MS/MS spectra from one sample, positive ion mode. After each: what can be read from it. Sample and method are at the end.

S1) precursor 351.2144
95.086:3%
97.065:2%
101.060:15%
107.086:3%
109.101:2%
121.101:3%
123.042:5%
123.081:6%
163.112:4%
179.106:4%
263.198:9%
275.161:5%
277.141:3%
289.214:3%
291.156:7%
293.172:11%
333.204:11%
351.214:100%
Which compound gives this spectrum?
Losses from the precursor: H2O to 333.204. Low-mass fragments fit 123.081 C8H11O+, 121.101 C9H13+, 109.101 C8H13+, 107.086 C8H11+, 101.060 C5H9O2+, 97.065 C6H9O+, 95.086 C7H11+. Observed at 2.3 min.

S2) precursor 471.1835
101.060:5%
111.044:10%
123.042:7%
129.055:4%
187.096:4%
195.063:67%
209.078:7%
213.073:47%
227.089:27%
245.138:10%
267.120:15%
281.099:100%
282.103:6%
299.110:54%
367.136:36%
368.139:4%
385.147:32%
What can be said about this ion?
Low-mass fragments fit 111.044 C6H7O2+, 101.060 C5H9O2+. Observed at 2.2 min.

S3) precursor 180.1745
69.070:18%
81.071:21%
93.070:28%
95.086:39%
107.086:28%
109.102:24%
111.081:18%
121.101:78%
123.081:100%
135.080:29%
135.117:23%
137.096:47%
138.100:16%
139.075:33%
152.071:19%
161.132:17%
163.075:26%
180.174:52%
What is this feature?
Ion formula C12H22N+; adduct and structure open. May be an in-source fragment. Observed at 2.2 min.

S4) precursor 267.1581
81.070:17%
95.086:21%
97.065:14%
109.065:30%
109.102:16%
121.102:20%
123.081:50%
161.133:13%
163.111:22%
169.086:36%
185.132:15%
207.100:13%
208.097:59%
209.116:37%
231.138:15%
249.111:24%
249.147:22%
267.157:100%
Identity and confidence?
Losses from the precursor: H2O to 249.147, 2 H2O to 231.138, C6H10O4 to 121.102. Low-mass fragments fit 161.133 C12H17+, 123.081 C8H11O+, 121.102 C9H13+, 109.102 C8H13+, 109.065 C7H9O+, 97.065 C6H9O+, 95.086 C7H11+, 81.070 C6H9+. Observed at 2.1 min.

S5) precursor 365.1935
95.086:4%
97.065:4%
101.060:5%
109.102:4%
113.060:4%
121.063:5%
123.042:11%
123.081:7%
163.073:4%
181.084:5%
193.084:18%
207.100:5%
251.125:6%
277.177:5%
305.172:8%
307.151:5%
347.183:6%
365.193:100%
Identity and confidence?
Tentative composition C18H30NaO6+. Observed at 2.2 min.
Assigned peaks: m/z 95.086 C7H11+; m/z 97.065 C6H9O+; m/z 101.060 C5H9O2+; m/z 109.102 C8H13+; m/z 113.060 C6H9O2+; m/z 121.063 C6H10NaO+; m/z 123.042 C5H8NaO2+; m/z 123.081 C8H11O+; m/z 163.073 C8H12NaO2+; m/z 181.084 C8H14NaO3+; m/z 193.084 C9H14NaO3+; m/z 207.100 C10H16NaO3+; m/z 251.125 C12H20NaO4+; m/z 347.183 C18H28NaO5+ (loss of H2O); m/z 365.193 C18H30NaO6+ (precursor)

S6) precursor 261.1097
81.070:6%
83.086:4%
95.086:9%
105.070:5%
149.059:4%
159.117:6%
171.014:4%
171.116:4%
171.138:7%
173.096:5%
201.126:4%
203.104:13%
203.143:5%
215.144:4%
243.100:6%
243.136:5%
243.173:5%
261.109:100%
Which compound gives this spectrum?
Losses from the precursor: H2O to 243.100. Low-mass fragments fit 105.070 C8H9+, 95.086 C7H11+, 83.086 C6H11+, 81.070 C6H9+. Observed at 2.2 min.

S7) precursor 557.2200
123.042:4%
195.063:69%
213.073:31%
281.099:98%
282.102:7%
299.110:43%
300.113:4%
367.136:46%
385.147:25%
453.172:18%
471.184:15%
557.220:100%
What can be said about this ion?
[M+Na]+ of C24H38O13, probably CC(O)CC(=O)OC(C)CC(=O)OC(C)CC(=O)OC(C)CC(=O)OC(C)CC(=O)OC(C)CC(=O)O. Class: Carboxylic acids and derivatives. Observed at 2.3 min.
Assigned peaks: m/z 123.042 C5H8NaO2+; m/z 195.063 C8H12NaO4+; m/z 213.073 C8H14NaO5+; m/z 281.099 C12H18NaO6+; m/z 299.110 C12H20NaO7+; m/z 471.184 C20H32NaO11+ (loss of C4H6O2); m/z 557.220 C24H38NaO13+ (precursor)
Structure candidates for C24H38O13 [M+Na]+, most likely first: 79% CC(O)CC(=O)OC(C)CC(=O)OC(C)CC(=O)OC(C)CC(=O)OC(C)CC(=O)OC(C)CC(=O)O; 21% something else

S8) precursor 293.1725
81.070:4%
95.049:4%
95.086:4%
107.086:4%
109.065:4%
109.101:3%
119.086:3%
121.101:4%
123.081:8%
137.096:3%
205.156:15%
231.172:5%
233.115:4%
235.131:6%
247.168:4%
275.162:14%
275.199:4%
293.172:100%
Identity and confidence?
Tentative composition C15H26NaO4+. This scan alone may not settle the call. Observed at 2.2 min.
Assigned peaks: m/z 81.070 C6H9+; m/z 95.049 C6H7O+; m/z 95.086 C7H11+; m/z 107.086 C8H11+; m/z 109.065 C7H9O+; m/z 109.101 C8H13+; m/z 119.086 C9H11+; m/z 121.101 C9H13+; m/z 123.081 C8H11O+; m/z 137.096 C9H13O+; m/z 205.156 C12H22NaO+ (loss of C3H4O3); m/z 231.172 C14H24NaO+ (loss of CH2O3); m/z 233.115 C12H18NaO3+ (loss of C3H8O); m/z 235.131 C12H20NaO3+ (loss of C3H6O); m/z 247.168 C14H24NaO2+ (loss of CH2O2); m/z 275.162 C15H24NaO3+ (loss of H2O); m/z 293.172 C15H26NaO4+ (precursor)

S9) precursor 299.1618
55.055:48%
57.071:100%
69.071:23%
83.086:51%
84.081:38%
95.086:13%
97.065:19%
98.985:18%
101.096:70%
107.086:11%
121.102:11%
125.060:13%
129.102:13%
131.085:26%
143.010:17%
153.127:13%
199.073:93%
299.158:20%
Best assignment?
Low-mass fragments fit 129.102 C6H13N2O+, 125.060 C7H9O2+, 121.102 C9H13+, 107.086 C8H11+, 101.096 C6H13O+, 97.065 C6H9O+, 95.086 C7H11+, 84.081 C5H10N+, 83.086 C6H11+, 69.071 C5H9+. Observed at 2.1 min.

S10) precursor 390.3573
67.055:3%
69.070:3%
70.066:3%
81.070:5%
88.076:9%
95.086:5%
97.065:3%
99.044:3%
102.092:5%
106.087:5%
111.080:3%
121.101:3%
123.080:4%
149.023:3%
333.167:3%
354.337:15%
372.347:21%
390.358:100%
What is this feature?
Tentative composition C22H48NO4+. Observed at 2.3 min.
Assigned peaks: m/z 67.055 C5H7+; m/z 69.070 C5H9+; m/z 70.066 C4H8N+; m/z 81.070 C6H9+; m/z 88.076 C4H10NO+; m/z 95.086 C7H11+; m/z 97.065 C6H9O+; m/z 99.044 C5H7O2+; m/z 102.092 C5H12NO+; m/z 106.087 C4H12NO2+; m/z 111.080 C7H11O+; m/z 121.101 C9H13+; m/z 123.080 C8H11O+; m/z 354.337 C22H44NO2+ (loss of 2 H2O); m/z 390.358 C22H48NO4+ (precursor)

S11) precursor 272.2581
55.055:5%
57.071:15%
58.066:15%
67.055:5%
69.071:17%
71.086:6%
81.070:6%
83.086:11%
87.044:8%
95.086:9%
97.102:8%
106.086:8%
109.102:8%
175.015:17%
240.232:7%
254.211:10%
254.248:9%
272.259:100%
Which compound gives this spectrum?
Ion formula C16H34NO2+; adduct and structure open. Observed at 2.3 min.
Assigned peaks: m/z 55.055 C4H7+; m/z 57.071 C4H9+; m/z 67.055 C5H7+; m/z 69.071 C5H9+; m/z 71.086 C5H11+; m/z 81.070 C6H9+; m/z 83.086 C6H11+; m/z 87.044 C4H7O2+; m/z 95.086 C7H11+; m/z 97.102 C7H13+; m/z 109.102 C8H13+; m/z 240.232 C15H30NO+ (loss of CH4O); m/z 254.248 C16H32NO+ (loss of H2O); m/z 272.259 C16H34NO2+ (precursor)

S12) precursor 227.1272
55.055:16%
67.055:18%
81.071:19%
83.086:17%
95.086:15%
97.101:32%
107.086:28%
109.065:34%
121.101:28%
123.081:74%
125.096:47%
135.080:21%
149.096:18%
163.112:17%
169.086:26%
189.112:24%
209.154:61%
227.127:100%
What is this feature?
Losses from the precursor: CH2O2 + H2O to 163.112, C5H8O4 to 95.086, C6H10O4 to 81.071. Low-mass fragments fit 163.112 C11H15O+, 149.096 C10H13O+, 125.096 C8H13O+, 123.081 C8H11O+, 121.101 C9H13+, 109.065 C7H9O+, 107.086 C8H11+, 97.101 C7H13+, 95.086 C7H11+, 83.086 C6H11+, 81.071 C6H9+. Observed at 2.2 min.

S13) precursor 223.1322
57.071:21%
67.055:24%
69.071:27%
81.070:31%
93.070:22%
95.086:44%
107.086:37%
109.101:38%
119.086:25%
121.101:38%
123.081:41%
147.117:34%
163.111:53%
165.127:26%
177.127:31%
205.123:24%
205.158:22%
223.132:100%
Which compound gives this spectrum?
Losses from the precursor: H2O to 205.123, CH2O2 to 177.127, C2H4O2 to 163.111. Low-mass fragments fit 165.127 C11H17O+, 123.081 C8H11O+, 121.101 C9H13+, 119.086 C9H11+, 109.101 C8H13+, 107.086 C8H11+, 95.086 C7H11+, 93.070 C7H9+, 81.070 C6H9+, 69.071 C5H9+. Observed at 2.2 min.

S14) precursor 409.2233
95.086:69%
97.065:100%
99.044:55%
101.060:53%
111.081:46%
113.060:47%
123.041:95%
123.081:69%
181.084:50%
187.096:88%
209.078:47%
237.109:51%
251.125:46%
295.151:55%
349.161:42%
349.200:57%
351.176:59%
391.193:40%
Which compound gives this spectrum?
Low-mass fragments fit 123.081 C8H11O+, 113.060 C6H9O2+, 111.081 C7H11O+, 101.060 C5H9O2+, 99.044 C5H7O2+, 97.065 C6H9O+, 95.086 C7H11+. Observed at 2.2 min.

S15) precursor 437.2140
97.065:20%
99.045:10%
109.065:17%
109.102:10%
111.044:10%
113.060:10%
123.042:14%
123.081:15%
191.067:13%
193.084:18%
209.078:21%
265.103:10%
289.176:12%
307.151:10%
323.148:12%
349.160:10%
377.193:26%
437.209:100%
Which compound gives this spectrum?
Losses from the precursor: C2H4O2 to 377.193. Low-mass fragments fit 123.081 C8H11O+, 113.060 C6H9O2+, 111.044 C6H7O2+, 109.102 C8H13+, 109.065 C7H9O+, 99.045 C5H7O2+, 97.065 C6H9O+. Observed at 2.2 min.

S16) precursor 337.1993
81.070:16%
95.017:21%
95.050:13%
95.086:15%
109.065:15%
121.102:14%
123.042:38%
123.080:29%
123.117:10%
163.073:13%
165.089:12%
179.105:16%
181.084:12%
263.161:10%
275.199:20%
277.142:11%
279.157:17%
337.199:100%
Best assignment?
Low-mass fragments fit 123.117 C9H15+, 123.080 C8H11O+, 121.102 C9H13+, 109.065 C7H9O+, 95.086 C7H11+, 95.050 C6H7O+, 81.070 C6H9+. Observed at 2.3 min.

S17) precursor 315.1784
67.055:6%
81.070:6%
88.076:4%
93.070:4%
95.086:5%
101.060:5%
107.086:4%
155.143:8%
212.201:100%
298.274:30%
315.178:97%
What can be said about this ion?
Low-mass fragments fit 155.143 C10H19O+, 81.070 C6H9+. Observed at 2.2 min.

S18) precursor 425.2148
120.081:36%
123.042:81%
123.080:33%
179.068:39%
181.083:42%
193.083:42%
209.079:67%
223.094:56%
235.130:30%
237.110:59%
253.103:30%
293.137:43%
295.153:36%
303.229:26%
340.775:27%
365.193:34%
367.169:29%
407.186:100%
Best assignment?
Low-mass fragments fit 123.080 C8H11O+, 120.081 C8H10N+. Observed at 2.1 min.

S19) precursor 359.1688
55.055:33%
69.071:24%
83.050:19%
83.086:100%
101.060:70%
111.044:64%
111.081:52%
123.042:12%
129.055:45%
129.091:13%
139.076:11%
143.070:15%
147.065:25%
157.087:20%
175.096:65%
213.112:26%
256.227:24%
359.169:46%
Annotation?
Tentative composition C17H27O8+. Observed at 2.1 min.
Assigned peaks: m/z 55.055 C4H7+; m/z 69.071 C5H9+; m/z 83.050 C5H7O+; m/z 83.086 C6H11+; m/z 101.060 C5H9O2+; m/z 111.044 C6H7O2+; m/z 111.081 C7H11O+; m/z 129.055 C6H9O3+; m/z 129.091 C7H13O2+; m/z 139.076 C8H11O2+; m/z 143.070 C7H11O3+; m/z 147.065 C6H11O4+; m/z 157.087 C8H13O3+; m/z 175.096 C8H15O4+; m/z 213.112 C11H17O4+; m/z 359.169 C17H27O8+ (precursor)

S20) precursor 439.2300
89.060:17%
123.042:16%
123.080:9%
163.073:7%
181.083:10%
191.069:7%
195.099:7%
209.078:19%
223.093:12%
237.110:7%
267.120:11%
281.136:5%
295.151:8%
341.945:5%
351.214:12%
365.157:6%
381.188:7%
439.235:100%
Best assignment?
Low-mass fragments fit 123.080 C8H11O+, 89.060 C4H9O2+. Observed at 2.1 min.

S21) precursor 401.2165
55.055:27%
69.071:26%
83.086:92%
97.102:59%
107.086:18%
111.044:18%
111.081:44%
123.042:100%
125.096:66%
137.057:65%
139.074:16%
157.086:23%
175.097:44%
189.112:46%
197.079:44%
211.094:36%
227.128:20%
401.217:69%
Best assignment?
Tentative composition C20H33O8+. Observed at 2.2 min.
Assigned peaks: m/z 55.055 C4H7+; m/z 69.071 C5H9+; m/z 83.086 C6H11+; m/z 97.102 C7H13+; m/z 107.086 C8H11+; m/z 111.044 C6H7O2+; m/z 111.081 C7H11O+; m/z 125.096 C8H13O+; m/z 157.086 C8H13O3+; m/z 175.097 C8H15O4+; m/z 189.112 C9H17O4+; m/z 227.128 C12H19O4+; m/z 401.217 C20H33O8+ (precursor)

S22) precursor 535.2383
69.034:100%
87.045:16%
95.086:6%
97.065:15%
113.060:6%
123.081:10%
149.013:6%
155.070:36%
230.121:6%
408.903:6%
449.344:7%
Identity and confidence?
[M+H]+ of C24H38O13, probably CC(O)CC(=O)OC(C)CC(=O)OC(C)CC(=O)OC(C)CC(=O)OC(C)CC(=O)OC(C)CC(=O)O. Observed at 2.3 min.
Assigned peaks: m/z 69.034 C4H5O+; m/z 87.045 C4H7O2+; m/z 95.086 C7H11+; m/z 97.065 C6H9O+; m/z 113.060 C6H9O2+; m/z 123.081 C8H11O+; m/z 155.070 C8H11O3+
Structure candidates for C24H38O13 [M+H]+, most likely first: 71% CC(O)CC(=O)OC(C)CC(=O)OC(C)CC(=O)OC(C)CC(=O)OC(C)CC(=O)OC(C)CC(=O)O; 29% something else

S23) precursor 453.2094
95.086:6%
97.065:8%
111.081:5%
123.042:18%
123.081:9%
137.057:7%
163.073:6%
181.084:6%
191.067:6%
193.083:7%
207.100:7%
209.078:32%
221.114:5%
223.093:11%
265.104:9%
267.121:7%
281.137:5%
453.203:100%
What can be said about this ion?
Low-mass fragments fit 123.081 C8H11O+, 111.081 C7H11O+, 97.065 C6H9O+, 95.086 C7H11+. Observed at 2.2 min.

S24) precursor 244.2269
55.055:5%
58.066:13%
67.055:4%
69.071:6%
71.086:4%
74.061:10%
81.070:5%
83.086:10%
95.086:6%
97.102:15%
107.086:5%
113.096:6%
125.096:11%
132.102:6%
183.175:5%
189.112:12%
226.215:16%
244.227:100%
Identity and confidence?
Tentative composition C14H30NO2+. Observed at 2.1 min.
Assigned peaks: m/z 55.055 C4H7+; m/z 58.066 C3H8N+; m/z 67.055 C5H7+; m/z 69.071 C5H9+; m/z 71.086 C5H11+; m/z 74.061 C3H8NO+; m/z 81.070 C6H9+; m/z 83.086 C6H11+; m/z 95.086 C7H11+; m/z 97.102 C7H13+; m/z 107.086 C8H11+; m/z 113.096 C7H13O+; m/z 125.096 C8H13O+; m/z 132.102 C6H14NO2+; m/z 183.175 C12H23O+ (loss of C2H7NO); m/z 244.227 C14H30NO2+ (precursor)

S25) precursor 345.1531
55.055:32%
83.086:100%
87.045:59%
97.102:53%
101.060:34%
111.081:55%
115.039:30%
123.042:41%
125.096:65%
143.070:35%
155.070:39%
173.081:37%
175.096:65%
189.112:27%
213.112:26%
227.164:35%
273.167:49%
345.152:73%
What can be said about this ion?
Tentative formulas, best first: C16H25O8+ (72% of fragment height). Losses from the precursor: C5H8O4 to 213.112. Low-mass fragments fit 143.070 C7H11O3+, 125.096 C8H13O+, 115.039 C5H7O3+, 111.081 C7H11O+, 101.060 C5H9O2+, 97.102 C7H13+, 87.045 C4H7O2+, 83.086 C6H11+. Observed at 2.1 min.

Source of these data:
Study organism: Rattus norvegicus
MS platform: Q Exactive
Study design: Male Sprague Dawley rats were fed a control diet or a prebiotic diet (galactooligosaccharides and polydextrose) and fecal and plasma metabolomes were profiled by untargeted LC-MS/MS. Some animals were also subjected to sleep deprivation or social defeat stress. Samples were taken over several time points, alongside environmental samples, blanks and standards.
Method: wash method
Project: ONR Primary - Stool and Plasma
Keywords: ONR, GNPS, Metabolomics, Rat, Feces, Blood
